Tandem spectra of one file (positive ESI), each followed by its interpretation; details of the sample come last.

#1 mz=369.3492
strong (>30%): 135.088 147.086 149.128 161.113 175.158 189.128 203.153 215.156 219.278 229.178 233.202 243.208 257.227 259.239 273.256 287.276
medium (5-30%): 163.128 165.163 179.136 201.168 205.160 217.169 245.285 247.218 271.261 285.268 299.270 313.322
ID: Composition C27H45+; not identified further. This scan alone may not settle the call. Some main peaks are unassigned, so the spectrum may be mixed. Eluted at 4240 s.

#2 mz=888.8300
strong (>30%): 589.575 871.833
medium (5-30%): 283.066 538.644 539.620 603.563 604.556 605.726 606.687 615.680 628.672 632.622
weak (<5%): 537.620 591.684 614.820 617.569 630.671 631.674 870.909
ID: Tentative composition C57H110NO5+. This scan alone may not settle the call. Eluted at 4242 s.
Peaks:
  606.687 C42H88N+
  615.680 C44H87+
  628.672 C44H86N+
  871.833 C57H109NO4+•

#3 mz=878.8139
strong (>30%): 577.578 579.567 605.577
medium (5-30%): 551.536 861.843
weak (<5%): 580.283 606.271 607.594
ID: Composition C55H108NO6+; not identified further. Likely class: Glycerolipids. This scan alone may not settle the call. Eluted at 4246 s.
Peaks:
  551.536 C36H71O3+
  579.567 C38H75O3+

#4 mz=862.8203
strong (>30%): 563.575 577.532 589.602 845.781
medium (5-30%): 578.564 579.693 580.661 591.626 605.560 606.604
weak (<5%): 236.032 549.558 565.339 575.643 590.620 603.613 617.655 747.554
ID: Composition C55H108NO5+; not identified further. This scan alone may not settle the call. Eluted at 4246 s.

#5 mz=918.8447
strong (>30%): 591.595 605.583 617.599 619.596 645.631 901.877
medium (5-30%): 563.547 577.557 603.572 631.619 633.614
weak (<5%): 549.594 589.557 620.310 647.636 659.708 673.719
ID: Tentative composition C58H112NO6+. This scan alone may not settle the call. Eluted at 4248 s.

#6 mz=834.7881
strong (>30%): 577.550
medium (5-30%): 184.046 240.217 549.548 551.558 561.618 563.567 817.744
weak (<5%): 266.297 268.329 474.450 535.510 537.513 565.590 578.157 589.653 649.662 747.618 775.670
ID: Tentative composition C53H104NO5+. Eluted at 4250 s.

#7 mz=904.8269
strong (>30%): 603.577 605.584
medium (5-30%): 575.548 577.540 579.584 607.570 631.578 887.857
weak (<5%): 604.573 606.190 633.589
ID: Tentative composition C57H110NO6+. This scan alone may not settle the call. Eluted at 4253 s.

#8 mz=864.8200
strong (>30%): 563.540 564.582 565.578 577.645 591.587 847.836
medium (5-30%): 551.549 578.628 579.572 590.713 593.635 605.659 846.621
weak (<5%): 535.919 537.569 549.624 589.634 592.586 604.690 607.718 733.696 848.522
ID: Tentative composition C55H108NO5+. What was isolated is the M+2 isotope of that ion. Eluted at 4254 s.

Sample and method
Species: Homo sapiens
Mass spectrometer: LTQ Orbitrap Velos
Preparation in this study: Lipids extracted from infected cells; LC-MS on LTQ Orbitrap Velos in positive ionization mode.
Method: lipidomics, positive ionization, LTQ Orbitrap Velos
Treatment: icSARS-CoV infection
Dose: MOI 5
Strain: 2B4
Time: 48 h post-infection
Material: cells
Study: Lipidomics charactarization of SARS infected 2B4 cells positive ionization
